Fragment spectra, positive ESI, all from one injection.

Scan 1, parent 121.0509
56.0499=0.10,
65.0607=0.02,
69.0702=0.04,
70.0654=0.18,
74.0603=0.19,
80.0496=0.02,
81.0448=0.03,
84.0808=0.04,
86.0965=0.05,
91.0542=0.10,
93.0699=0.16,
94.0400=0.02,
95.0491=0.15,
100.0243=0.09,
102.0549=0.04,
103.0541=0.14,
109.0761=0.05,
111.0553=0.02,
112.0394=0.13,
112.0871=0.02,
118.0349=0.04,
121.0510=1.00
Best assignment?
Ion formula probably C5H5N4+. RT 28 s.

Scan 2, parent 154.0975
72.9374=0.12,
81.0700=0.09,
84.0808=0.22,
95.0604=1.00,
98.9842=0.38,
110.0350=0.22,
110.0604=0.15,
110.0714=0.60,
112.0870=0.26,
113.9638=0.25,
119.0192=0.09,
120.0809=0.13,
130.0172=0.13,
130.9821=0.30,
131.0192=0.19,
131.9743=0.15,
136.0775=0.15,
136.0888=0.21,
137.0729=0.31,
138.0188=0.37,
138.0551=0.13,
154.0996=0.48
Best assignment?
Tentatively N-Acetylhistamine, CC(=O)NCCc1c[nH]cn1 or a related isomer (C7H11N3O, [M+H]+). RT 47 s.

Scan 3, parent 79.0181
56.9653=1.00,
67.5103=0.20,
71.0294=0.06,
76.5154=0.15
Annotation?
Ion formula probably C5H3O+. May be an in-source fragment. Some main peaks are unassigned, so the spectrum may be mixed. RT 49 s.

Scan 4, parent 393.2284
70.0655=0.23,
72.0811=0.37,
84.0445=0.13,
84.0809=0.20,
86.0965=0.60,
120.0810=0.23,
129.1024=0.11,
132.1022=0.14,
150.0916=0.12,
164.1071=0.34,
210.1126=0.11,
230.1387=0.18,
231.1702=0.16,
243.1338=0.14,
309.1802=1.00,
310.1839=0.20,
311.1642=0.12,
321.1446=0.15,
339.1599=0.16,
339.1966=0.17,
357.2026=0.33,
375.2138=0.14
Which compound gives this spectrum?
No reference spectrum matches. No confident formula. Losses from the precursor: 3 H2O to 339.1966. Small ions: 120.0810 C8H10N+, 86.0965 C5H12N+, 84.0809 C5H10N+, 84.0445 C4H6NO+, 72.0811 C4H10N+, 70.0655 C4H8N+. Possible markers: 120.0810 (phenylalanine immonium), 86.0965 (leucine or isoleucine immonium), 84.0809 (lysine or pipecolate immonium). RT 51 s.

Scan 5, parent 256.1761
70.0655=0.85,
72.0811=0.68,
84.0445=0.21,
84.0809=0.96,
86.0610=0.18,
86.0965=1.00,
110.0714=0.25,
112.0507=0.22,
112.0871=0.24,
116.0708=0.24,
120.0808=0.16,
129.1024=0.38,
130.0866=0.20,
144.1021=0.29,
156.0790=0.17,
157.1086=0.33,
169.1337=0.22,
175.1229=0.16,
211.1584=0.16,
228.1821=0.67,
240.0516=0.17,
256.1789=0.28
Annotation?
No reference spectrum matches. No confident formula. Losses from the precursor: CO to 228.1821. Small ions: 86.0610 C4H8NO+. RT 53 s.

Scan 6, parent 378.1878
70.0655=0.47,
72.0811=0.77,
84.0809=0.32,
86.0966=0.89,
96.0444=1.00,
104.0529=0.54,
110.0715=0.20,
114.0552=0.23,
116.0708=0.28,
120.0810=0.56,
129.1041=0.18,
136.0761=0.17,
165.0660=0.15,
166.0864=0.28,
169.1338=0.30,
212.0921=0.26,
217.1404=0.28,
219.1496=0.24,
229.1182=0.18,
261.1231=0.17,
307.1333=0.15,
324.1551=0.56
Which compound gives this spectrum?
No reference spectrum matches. Tentative formulas, best first: C15H28N3O8+ 0.08. Losses from the precursor: 3 H2O to 324.1551. Small ions: 120.0810 C8H10N+, 116.0708 C5H10NO2+, 114.0552 C5H8NO2+, 86.0966 C5H12N+, 84.0809 C5H10N+, 72.0811 C4H10N+, 70.0655 C4H8N+. Possible markers: 120.0810 (phenylalanine immonium), 86.0966 (leucine or isoleucine immonium), 84.0809 (lysine or pipecolate immonium). RT 53 s.

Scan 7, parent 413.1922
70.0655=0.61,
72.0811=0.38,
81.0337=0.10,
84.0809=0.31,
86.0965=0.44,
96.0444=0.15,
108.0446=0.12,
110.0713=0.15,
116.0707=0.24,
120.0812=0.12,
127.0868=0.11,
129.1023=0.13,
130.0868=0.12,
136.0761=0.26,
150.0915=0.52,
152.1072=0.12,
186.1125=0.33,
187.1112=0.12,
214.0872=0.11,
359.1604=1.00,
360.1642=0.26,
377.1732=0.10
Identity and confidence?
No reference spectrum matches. Tentative formulas, best first: C19H29N2O8+ 0.53. The first would be C19H28N2O8 as [M+H]+. If C19H29N2O8+: main product ions: 377.1732 C19H25N2O6+, 359.1604 C19H23N2O5+, 214.0872 C13H12NO2+, 187.1112 C13H15O+, 186.1125 C9H16NO3+, 152.1072 C9H14NO+, 150.0915 C9H12NO+, 136.0761 C8H10NO+, 130.0868 C6H12NO2+, 129.1023 C6H13N2O+, 127.0868 C6H11N2O+, 120.0812 C8H10N+, 116.0707 C5H10NO2+, 108.0446 C6H6NO+, 96.0444 C5H6NO+, 86.0965 C5H12N+, 84.0809 C5H10N+, 81.0337 C5H5O+, 72.0811 C4H10N+, 70.0655 C4H8N+. Losses from the precursor: 2 H2O to 377.1732, 3 H2O to 359.1604. RT 54 s.

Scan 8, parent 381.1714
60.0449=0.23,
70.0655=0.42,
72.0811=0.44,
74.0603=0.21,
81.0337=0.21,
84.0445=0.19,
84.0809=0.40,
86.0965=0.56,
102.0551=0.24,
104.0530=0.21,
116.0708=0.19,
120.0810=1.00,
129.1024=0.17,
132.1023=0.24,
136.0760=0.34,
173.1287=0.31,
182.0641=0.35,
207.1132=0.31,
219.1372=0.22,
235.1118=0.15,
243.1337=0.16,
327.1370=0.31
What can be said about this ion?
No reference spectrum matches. No confident formula. Losses from the precursor: C6H10O4 to 235.1118. Small ions: 120.0810 C8H10N+, 116.0708 C5H10NO2+, 102.0551 C4H8NO2+, 86.0965 C5H12N+, 84.0809 C5H10N+, 84.0445 C4H6NO+, 74.0603 C3H8NO+, 72.0811 C4H10N+, 70.0655 C4H8N+, 60.0449 C2H6NO+. Possible markers: 120.0810 (phenylalanine immonium), 86.0965 (leucine or isoleucine immonium), 84.0809 (lysine or pipecolate immonium). RT 57 s.

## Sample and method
Source: Mus musculus
MS platform: Q-Exactive
Preparation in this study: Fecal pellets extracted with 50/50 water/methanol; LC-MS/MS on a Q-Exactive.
Run details: latitude and longitude as deposited: 32.84 N, 117.26 W; medium: high-fat diet; setting: In chamber; genotype: LDLR knockout; dose: 6 weeks; material: feces; treatment: intermittent hypoxia (IHH); time: collection 1; extract: 50/50 water/methanol; cage: 6
Title: Mouse Fecal Metabolites
